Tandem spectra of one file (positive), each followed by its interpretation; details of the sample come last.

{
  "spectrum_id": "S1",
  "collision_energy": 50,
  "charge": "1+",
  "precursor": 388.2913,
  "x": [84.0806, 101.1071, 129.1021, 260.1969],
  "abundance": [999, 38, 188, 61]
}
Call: Ion C18H38N5O4+, likely [M+H]+ of C18H37N5O4; structure open. Estimated probability 0.97. Observed at 943 s.
Fragment ions: 84.0806: C5H10N+; 129.1021: C6H13N2O+; 260.1969: C12H26N3O3+
Candidates for C18H37N5O4 [M+H]+, with the chance of each: lysylleucyllysine, CC(C)CC(NC(=O)C(N)CCCCN)C(=O)NC(CCCCN)C(=O)O 0.13; leucyllysyllysine, CC(C)CC(N)C(=O)NC(CCCCN)C(=O)NC(CCCCN)C(=O)O 0.04; lysylisoleucyllysine, CCC(C)C(NC(=O)C(N)CCCCN)C(=O)NC(CCCCN)C(=O)O 0.04; other 0.79

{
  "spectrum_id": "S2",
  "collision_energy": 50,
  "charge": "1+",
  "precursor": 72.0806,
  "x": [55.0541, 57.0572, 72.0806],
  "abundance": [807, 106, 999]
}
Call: Composition C4H10N+; not identified further. Estimated probability 1.00. Observed at 943 s.
Fragment ions: 55.0541: C4H7+ (loss of NH3); 72.0806: C4H10N+ (precursor)

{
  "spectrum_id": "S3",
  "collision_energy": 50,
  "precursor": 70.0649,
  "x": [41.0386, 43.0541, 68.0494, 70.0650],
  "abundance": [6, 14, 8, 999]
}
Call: Composition C4H8N+; not identified further. Estimated probability 0.99. Observed at 943 s.
Fragment ions: 41.0386: C3H5+ (loss of CH3N); 43.0541: C3H7+ (loss of HCN); 70.0650: C4H8N+ (precursor)

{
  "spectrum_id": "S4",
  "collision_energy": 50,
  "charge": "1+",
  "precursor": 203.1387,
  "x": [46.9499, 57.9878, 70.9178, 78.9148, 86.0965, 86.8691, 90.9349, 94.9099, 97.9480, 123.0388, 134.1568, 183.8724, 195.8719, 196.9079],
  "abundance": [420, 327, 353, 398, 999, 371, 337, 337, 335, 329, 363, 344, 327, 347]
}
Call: Composition C9H19N2O3+; not identified further. This scan alone may not settle the call. Much of the strong signal is not assigned to this ion. Observed at 944 s.

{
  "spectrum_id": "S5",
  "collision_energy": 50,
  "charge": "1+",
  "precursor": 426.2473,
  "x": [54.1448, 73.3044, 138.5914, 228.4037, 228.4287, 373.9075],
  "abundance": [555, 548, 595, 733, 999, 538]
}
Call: Composition C18H37KN5O4+; not identified further. This ion alone may not settle the call. Much of the strong signal is not assigned to this ion. Observed at 945 s.

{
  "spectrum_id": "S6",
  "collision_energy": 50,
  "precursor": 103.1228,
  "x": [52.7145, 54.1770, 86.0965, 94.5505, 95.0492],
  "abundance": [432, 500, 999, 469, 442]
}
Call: Ion C5H15N2+, likely [M+H]+ of C5H14N2; structure open. Observed at 945 s.

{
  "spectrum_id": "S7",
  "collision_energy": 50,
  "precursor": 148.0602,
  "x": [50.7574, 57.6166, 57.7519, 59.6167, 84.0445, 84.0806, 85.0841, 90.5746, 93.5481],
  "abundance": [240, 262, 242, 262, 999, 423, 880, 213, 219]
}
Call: Composition C5H10NO4+; not identified further. Possibly formed in the source. Much of the strong signal is not assigned to this ion. The spectrum may be mixed. Observed at 945 s.

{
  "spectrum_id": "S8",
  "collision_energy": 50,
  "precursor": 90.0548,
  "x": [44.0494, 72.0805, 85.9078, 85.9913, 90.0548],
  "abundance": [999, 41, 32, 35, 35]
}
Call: Ion C3H8NO2+, likely [M+H]+ of C3H7NO2; structure open. Estimated probability 0.83. Observed at 945 s.
Fragment ions: 44.0494: C2H6N+ (loss of CH2O2); 90.0548: C3H8NO2+ (precursor)
Candidates for C3H7NO2 [M+H]+, with the chance of each: Sarcosine, CNCC(=O)O 0.37; other 0.63

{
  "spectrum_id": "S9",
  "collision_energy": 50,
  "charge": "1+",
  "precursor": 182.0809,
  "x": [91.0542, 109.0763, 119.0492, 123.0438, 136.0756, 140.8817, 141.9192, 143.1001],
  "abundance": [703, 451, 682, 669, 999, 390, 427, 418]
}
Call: Likely Tyrosine, NC(Cc1ccc(O)cc1)C(=O)O (C9H11NO3, [M+H]+). Likely class: Carboxylic acids and derivatives. Estimated probability 0.89. Observed at 946 s.
Fragment ions: 91.0542: C7H7+ benzyl/tropylium; 119.0492: C8H7O+ (loss of CH5NO2); 123.0438: C7H7O2+ (loss of C2H5NO); 136.0756: C8H10NO+ tyrosine immonium
Candidates for C9H11NO3 [M+H]+, with the chance of each: Tyrosine, NC(Cc1ccc(O)cc1)C(=O)O 0.89; other 0.11

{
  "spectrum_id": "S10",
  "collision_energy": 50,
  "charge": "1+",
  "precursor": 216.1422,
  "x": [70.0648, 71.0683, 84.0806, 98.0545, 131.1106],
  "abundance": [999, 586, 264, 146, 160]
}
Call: Ion C10H19N2O3+, likely [M+H]+ of C10H18N2O3; structure open. Likely class: Carboxylic acids and derivatives. The selected precursor is its M+1 isotope peak. Estimated probability 0.93. Observed at 946 s.

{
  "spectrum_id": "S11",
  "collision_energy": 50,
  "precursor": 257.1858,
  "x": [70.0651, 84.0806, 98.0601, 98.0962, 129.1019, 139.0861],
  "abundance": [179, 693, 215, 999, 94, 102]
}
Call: Ion C13H25N2O3+, likely [M+H]+ of C13H24N2O3; structure open. Likely class: Carboxylic acids and derivatives. Estimated probability 0.89. The spectrum may be mixed. Observed at 947 s.
Fragment ions: 70.0651: C4H8N+; 84.0806: C5H10N+; 98.0601: C5H8NO+; 98.0962: C6H12N+; 129.1019: C6H13N2O+; 139.0861: C7H11N2O+

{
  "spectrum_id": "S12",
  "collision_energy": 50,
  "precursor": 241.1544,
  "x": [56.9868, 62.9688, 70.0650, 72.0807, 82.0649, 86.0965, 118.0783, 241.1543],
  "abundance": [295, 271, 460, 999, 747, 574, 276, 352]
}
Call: Ion C12H21N2O3+, likely [M+H]+ of C12H20N2O3; structure open. Likely class: Carboxylic acids and derivatives. Estimated probability 0.86. Observed at 947 s.
Fragment ions: 70.0650: C4H8N+; 72.0807: C4H10N+; 82.0649: C5H8N+; 86.0965: C5H12N+; 118.0783: C9H10+•; 241.1543: C12H21N2O3+ (precursor)

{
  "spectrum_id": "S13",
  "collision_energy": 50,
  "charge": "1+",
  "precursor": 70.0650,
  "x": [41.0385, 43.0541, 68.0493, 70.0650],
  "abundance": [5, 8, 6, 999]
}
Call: Composition C4H8N+; not identified further. Estimated probability 0.99. Observed at 948 s.
Fragment ions: 41.0385: C3H5+ (loss of CH3N); 43.0541: C3H7+ (loss of HCN); 70.0650: C4H8N+ (precursor)

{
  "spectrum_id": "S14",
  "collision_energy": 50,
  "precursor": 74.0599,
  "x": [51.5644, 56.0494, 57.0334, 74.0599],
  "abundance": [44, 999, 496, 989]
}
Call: Ion C3H8NO+, likely [M+H]+ of C3H7NO; structure open. Estimated probability 0.89. Observed at 948 s.
Fragment ions: 56.0494: C3H6N+ (loss of H2O); 57.0334: C3H5O+ (loss of NH3); 74.0599: C3H8NO+ (precursor)
Candidates for C3H7NO [M+H]+, with the chance of each: Aminoacetone, CC(=O)CN 0.39; Propanamide, CCC(N)=O 0.09; 2-aminoprop-2-en-1-ol, C=C(N)CO 0.03; other 0.49

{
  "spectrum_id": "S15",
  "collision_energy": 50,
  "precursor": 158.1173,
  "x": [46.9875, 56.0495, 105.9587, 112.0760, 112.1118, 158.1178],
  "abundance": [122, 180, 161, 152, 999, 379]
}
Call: Ion C8H16NO2+, likely [M+H]+ of C8H15NO2; structure open. Likely class: Carboxylic acids and derivatives. Estimated probability 0.80. Observed at 948 s.
Fragment ions: 56.0495: C3H6N+; 112.0760: C6H10NO+ (loss of C2H6O); 112.1118: C7H14N+ (loss of CH2O2); 158.1178: C8H16NO2+ (precursor)

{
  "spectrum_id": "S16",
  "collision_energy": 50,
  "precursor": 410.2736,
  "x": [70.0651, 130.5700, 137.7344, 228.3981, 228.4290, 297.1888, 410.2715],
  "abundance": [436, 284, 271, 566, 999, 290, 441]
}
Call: Composition C18H37N5NaO4+; not identified further. This scan alone may not settle the call. Much of the strong signal is not assigned to this ion. Observed at 948 s.

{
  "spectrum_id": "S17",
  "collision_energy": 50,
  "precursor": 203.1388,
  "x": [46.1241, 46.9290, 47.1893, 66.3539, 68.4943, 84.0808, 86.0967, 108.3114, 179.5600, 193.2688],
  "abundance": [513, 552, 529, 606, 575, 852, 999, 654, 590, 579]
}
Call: Composition C9H19N2O3+; not identified further. Much of the strong signal is not assigned to this ion. Observed at 949 s.

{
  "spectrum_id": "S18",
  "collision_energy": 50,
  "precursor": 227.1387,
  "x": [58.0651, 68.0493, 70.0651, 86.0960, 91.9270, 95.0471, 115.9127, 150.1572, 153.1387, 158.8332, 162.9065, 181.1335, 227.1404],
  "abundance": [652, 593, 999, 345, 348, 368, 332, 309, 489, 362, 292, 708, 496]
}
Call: Ion C11H19N2O3+, likely [M+H]+ of C11H18N2O3; structure open. Likely class: Carboxylic acids and derivatives. Estimated probability 0.90. Observed at 949 s.
Fragment ions: 58.0651: C3H8N+; 68.0493: C4H6N+; 70.0651: C4H8N+; 86.0960: C5H12N+; 153.1387: C9H17N2+ (loss of C2H2O3); 181.1335: C10H17N2O+ (loss of CH2O2); 227.1404: C11H19N2O3+ (precursor)
Candidates for C11H18N2O3 [M+H]+, with the chance of each: cyclo(L-Leu-L-4-Hyp), CC(C)CC1NC(=O)C2CC(O)CN2C1=O 0.12; CC(C)CC1NC(=O)C2C(O)CCN2C1=O 0.10; CCC(C)C1NC(=O)C2C(O)CCN2C1=O 0.07; CCC(C)C1NC(=O)C2CCC(O)N2C1=O 0.04; Staphyloamide A, CCC(C)C1NC(=O)C2(O)CCCN2C1=O 0.04; other 0.63

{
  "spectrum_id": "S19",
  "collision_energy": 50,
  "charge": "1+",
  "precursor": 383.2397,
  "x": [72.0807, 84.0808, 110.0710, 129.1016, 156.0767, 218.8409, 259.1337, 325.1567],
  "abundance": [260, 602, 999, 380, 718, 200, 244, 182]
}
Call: [M+H]+ of C17H30N6O4; a weak lead is CC(C)C(NC(=O)C(N)CCCCN)C(=O)NC(Cc1cnc[nH]1)C(=O)O or something close to it. Likely class: Polypeptides. Estimated probability 0.60. Observed at 949 s.
Fragment ions: 72.0807: C4H10N+; 84.0808: C5H10N+; 110.0710: C5H8N3+; 129.1016: C6H13N2O+; 156.0767: C6H10N3O2+
Candidates for C17H30N6O4 [M+H]+, with the chance of each: CC(C)C(NC(=O)C(N)CCCCN)C(=O)NC(Cc1cnc[nH]1)C(=O)O 0.60; other 0.40

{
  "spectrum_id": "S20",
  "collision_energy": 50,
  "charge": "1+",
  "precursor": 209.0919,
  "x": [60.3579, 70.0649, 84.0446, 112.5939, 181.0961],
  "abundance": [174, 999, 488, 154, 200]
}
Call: Composition C10H13N2O3+; not identified further. Likely class: Carboxylic acids and derivatives. Estimated probability 1.00. Observed at 949 s.
Fragment ions: 70.0649: C4H8N+; 84.0446: C4H6NO+; 181.0961: C9H13N2O2+ (loss of CO)
Candidates, with the chance of each: 1,7-diazatricyclo[7.3.0.03,7]dodecane-2,6,8-trione, O=C1C2CCC(=O)N2C(=O)C2CCCN12 as [M+H]+ 0.21; Cyclo(Pro-Glu), O=C(O)CCC1NC(=O)C2CCCN2C1=O as [M+H-H2O]+ 0.10; PyroGlu-Pro, O=C1CCC(C(=O)N2CCCC2C(=O)O)N1 as [M+H-H2O]+ 0.06; other 0.63

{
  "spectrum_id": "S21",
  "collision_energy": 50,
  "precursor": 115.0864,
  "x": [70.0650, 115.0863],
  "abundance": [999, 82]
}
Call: Composition C5H11N2O+; not identified further. Likely class: Carboxylic acids and derivatives. This scan alone may not settle the call. Estimated probability 0.98. Observed at 950 s.
Fragment ions: 70.0650: C4H8N+ (loss of CH3NO); 115.0863: C5H11N2O+ (precursor)
Candidates, with the chance of each: Ornithine, NCCCC(N)C(=O)O as [M+H-H2O]+ 0.30; prolinamide, NC(=O)C1CCCN1 as [M+H]+ 0.04; other 0.66

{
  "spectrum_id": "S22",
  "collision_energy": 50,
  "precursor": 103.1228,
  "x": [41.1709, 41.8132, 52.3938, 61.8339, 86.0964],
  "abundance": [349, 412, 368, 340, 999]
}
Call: Composition C5H15N2+; not identified further. This scan alone may not settle the call. Observed at 950 s.

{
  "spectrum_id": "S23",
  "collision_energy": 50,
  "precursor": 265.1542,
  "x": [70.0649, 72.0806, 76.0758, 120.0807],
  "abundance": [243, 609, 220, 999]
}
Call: [M+H]+ of C14H20N2O3; probably Valylphenylalanine, CC(C)C(N)C(=O)NC(Cc1ccccc1)C(=O)O or a near isomer. Likely class: Carboxylic acids and derivatives. Estimated probability 0.74. Observed at 950 s.
Fragment ions: 70.0649: C4H8N+; 72.0806: C4H10N+; 76.0758: C3H10NO+; 120.0807: C8H10N+
Candidates for C14H20N2O3 [M+H]+, with the chance of each: Valylphenylalanine, CC(C)C(N)C(=O)NC(Cc1ccccc1)C(=O)O 0.29; Phenylalanylvaline, CC(C)C(NC(=O)C(N)Cc1ccccc1)C(=O)O 0.07; other 0.64

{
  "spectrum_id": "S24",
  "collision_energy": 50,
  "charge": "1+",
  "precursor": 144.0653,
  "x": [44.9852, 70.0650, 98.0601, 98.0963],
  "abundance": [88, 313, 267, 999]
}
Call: Ion C6H10NO3+, likely [M+H]+ of C6H9NO3; structure open. Much of the strong signal is not assigned to this ion. The spectrum may be mixed. Observed at 950 s.

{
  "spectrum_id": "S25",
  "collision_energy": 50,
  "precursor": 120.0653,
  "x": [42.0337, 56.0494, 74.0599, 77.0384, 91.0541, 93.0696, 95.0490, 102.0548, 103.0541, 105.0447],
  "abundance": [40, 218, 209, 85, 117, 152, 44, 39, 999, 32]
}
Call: Composition C4H10NO3+; not identified further. Observed at 951 s.

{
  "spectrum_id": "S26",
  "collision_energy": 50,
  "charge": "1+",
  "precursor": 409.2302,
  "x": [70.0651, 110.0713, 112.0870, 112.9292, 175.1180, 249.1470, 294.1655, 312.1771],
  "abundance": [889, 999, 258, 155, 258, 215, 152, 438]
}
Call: Ion C17H29N8O4+, likely [M+H]+ of C17H28N8O4; structure open. Estimated probability 0.97. Observed at 951 s.
Fragment ions: 70.0651: C4H8N+; 110.0713: C5H8N3+; 112.0870: C5H10N3+; 175.1180: C6H15N4O2+; 249.1470: C13H19N3O2+•; 312.1771: C12H22N7O3+ (loss of C5H7NO)
Candidates for C17H28N8O4 [M+H]+, with the chance of each: NC(N)=NCCCC(NC(=O)C(Cc1cnc[nH]1)NC(=O)C1CCCN1)C(=O)O 0.16; NC(N)=NCCCC(N)C(=O)NC(Cc1cnc[nH]1)C(=O)N1CCCC1C(=O)O 0.08; other 0.76

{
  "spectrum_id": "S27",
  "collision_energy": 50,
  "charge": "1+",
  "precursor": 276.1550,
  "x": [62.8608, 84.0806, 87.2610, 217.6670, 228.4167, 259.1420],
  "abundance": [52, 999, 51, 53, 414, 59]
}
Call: Ion C11H22N3O5+, likely [M+H]+ of C11H21N3O5; structure open. Likely class: Carboxylic acids and derivatives. This scan alone may not settle the call. Estimated probability 0.93. Observed at 951 s.
Fragment ions: 84.0806: C5H10N+
Candidates for C11H21N3O5 [M+H]+, with the chance of each: lysylglutamic acid, NCCCCC(N)C(=O)NC(CCC(=O)O)C(=O)O 0.48; gamma-Glutamyllysine, NCCCCC(NC(=O)CCC(N)C(=O)O)C(=O)O 0.03; other 0.49

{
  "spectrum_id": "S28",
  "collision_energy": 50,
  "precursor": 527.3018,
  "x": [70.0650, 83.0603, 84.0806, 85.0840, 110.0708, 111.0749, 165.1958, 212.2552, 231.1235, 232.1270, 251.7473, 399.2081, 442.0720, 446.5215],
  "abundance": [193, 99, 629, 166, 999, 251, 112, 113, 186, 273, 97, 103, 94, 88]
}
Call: Ion C23H40N7O7+, likely [M+H]+ of C23H39N7O7; structure open. Likely class: Polypeptides. The selected precursor is its M+1 isotope peak. Estimated probability 0.91. Observed at 951 s.

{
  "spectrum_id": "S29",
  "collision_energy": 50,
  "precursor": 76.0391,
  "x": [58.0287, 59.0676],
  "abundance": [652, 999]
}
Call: Ion formula probably C2H6NO2+. This scan alone may not settle the call. Much of the strong signal is not assigned to this ion. Observed at 952 s.

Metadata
Organism or sample type: Escherichia coli
Instrument: Thermo Orbitrap Exploris 240
This injection: material: culture supernatant; strain: clinical isolate; time: 4 h; dose: 4x MIC
Dataset: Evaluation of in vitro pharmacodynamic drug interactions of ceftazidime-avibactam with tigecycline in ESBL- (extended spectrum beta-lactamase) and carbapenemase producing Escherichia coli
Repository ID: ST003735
